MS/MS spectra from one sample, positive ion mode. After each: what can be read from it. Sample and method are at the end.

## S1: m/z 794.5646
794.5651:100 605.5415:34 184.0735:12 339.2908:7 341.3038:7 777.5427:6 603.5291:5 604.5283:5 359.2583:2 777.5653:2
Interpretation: Best ion formula, uncertain: C45H81NO8P+. Observed at 368 s.
Peaks: m/z 794.5651 C45H81NO8P+ (precursor) | m/z 777.5427 C45H78O8P+ (loss of NH3) | m/z 604.5283 C38H70NO4+ (loss of C7H11O4P) | m/z 359.2583 C23H35O3+ | m/z 341.3038 C21H41O3+ | m/z 184.0735 C5H15NO4P+

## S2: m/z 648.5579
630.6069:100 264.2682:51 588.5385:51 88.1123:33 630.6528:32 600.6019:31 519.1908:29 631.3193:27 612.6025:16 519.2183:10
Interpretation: Neutral losses: C2H4O2 to 588.5385. Small ions: 88.1123 C5H14N+. Observed at 446 s.

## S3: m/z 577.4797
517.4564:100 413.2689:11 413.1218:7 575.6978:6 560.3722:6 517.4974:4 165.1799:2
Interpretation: Best ion formula, uncertain: C34H66NaO5+. Observed at 456 s.
Peaks: m/z 517.4564 C32H62NaO3+ (loss of C2H4O2)

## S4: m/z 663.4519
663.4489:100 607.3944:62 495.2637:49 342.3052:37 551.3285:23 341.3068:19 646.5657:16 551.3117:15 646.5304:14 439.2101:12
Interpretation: C42H64O4P+; most likely C42H63O4P as [M+H]+. No structure assigned. Observed at 482 s.

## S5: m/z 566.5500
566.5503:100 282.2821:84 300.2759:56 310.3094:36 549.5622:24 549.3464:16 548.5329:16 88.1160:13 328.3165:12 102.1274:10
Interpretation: Composition C36H72NO3+; not identified further. This scan alone may not settle the call. Observed at 486 s.

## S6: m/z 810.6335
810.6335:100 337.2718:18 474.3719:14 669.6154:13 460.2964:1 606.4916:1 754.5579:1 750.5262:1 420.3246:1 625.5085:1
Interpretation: A weak lead: PE O-42:4, C47H88NO7P, [M+H]+. Observed at 500 s.
Peaks: m/z 810.6335 C47H89NO7P+ (precursor) | m/z 669.6154 C45H81O3+ (loss of C2H8NO4P) | m/z 474.3719 C26H53NO4P+ | m/z 337.2718 C21H37O3+

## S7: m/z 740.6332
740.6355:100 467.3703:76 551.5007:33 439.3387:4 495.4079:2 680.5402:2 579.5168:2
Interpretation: Best ion formula, uncertain: C44H86NO7+. Observed at 506 s.
Peaks: m/z 740.6355 C44H86NO7+ (precursor) | m/z 551.5007 C35H67O4+ (loss of C9H19NO3) | m/z 467.3703 C28H51O5+ | m/z 439.3387 C26H47O5+

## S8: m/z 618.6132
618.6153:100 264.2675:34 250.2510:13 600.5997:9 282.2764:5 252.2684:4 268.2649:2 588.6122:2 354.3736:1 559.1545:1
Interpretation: Composition C41H80NO2+; not identified further. Likely class: Sphingolipids. This scan alone may not settle the call. Observed at 525 s.
Peaks: m/z 618.6153 C41H80NO2+ (precursor) | m/z 264.2675 C18H34N+ | m/z 252.2684 C17H34N+

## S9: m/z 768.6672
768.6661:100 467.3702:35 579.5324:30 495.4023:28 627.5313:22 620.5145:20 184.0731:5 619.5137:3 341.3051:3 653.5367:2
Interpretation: Best ion formula, uncertain: C46H90NO7+. Observed at 532 s.
Peaks: m/z 768.6661 C46H90NO7+ (precursor) | m/z 653.5367 C39H73O7+ (loss of C7H17N) | m/z 579.5324 C37H71O4+ (loss of C9H19NO3) | m/z 495.4023 C30H55O5+ | m/z 467.3702 C28H51O5+ | m/z 341.3051 C21H41O3+ | m/z 184.0731 C9H12O4+•

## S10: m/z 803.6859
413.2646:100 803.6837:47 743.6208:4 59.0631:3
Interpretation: Best ion formula, uncertain: C49H91N2O6+. This ion alone may not settle the call. Observed at 563 s.
Peaks: m/z 803.6837 C49H91N2O6+ (precursor) | m/z 413.2646 C21H37N2O6+

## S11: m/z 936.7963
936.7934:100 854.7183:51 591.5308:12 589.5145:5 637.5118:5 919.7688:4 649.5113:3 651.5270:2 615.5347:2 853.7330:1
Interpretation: Not annotated. Observed at 623 s.

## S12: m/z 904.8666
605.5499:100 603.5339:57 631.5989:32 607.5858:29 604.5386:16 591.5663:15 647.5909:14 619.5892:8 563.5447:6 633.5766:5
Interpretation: Best ion formula, uncertain: C58H114NO5+. Likely class: Glycerolipids. Observed at 687 s.
Peaks: m/z 631.5989 C42H79O3+ | m/z 605.5499 C39H73O4+

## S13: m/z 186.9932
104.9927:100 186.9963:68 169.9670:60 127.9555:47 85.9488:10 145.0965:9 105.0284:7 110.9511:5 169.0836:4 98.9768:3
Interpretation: Neutral losses: NH3 to 169.9670. Observed at 689 s.

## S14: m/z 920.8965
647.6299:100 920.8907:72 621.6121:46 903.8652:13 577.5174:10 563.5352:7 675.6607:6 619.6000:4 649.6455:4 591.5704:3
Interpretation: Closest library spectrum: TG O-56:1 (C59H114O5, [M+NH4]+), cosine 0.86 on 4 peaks; too weak to name it. Observed at 709 s.

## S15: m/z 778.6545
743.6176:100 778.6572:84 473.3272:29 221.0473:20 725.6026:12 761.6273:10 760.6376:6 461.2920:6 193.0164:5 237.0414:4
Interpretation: Neutral losses: NH3 to 761.6273, H2O + NH3 to 743.6176. Observed at 867 s.

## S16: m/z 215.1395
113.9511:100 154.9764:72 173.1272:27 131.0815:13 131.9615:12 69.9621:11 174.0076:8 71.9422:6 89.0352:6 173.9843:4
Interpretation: Best ion formula, uncertain: C10H19N2O3+. This ion alone may not settle the call. Some main peaks are unassigned, so the spectrum may be mixed. Observed at 893 s.

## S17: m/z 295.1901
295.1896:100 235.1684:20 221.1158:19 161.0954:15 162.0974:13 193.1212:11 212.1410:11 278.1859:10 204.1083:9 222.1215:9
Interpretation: Unknown. Observed at 1015 s.

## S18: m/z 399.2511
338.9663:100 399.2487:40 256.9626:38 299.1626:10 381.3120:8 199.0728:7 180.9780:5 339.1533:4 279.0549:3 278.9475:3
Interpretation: Best ion formula, uncertain: C18H40O7P+. Some main peaks are unassigned, so the spectrum may be mixed. Observed at 1024 s.

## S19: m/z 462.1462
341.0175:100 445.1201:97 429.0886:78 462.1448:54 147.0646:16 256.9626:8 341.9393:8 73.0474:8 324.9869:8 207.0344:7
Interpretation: Likely siloxane background ion. Observed at 1044 s.

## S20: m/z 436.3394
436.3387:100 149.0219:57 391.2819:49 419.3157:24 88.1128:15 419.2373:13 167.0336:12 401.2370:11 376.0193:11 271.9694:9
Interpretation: Neutral losses: C2H7N to 391.2819. Small ions: 88.1128 C5H14N+. Observed at 1053 s.

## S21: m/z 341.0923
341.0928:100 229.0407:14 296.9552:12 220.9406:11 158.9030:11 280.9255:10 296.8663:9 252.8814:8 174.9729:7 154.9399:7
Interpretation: Best ion formula, uncertain: C19H18O4P+. Observed at 1090 s.

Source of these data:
Species: Homo sapiens
Study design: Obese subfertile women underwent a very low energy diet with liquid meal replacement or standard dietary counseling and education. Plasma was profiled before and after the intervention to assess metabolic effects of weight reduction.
Material: plasma
Dataset: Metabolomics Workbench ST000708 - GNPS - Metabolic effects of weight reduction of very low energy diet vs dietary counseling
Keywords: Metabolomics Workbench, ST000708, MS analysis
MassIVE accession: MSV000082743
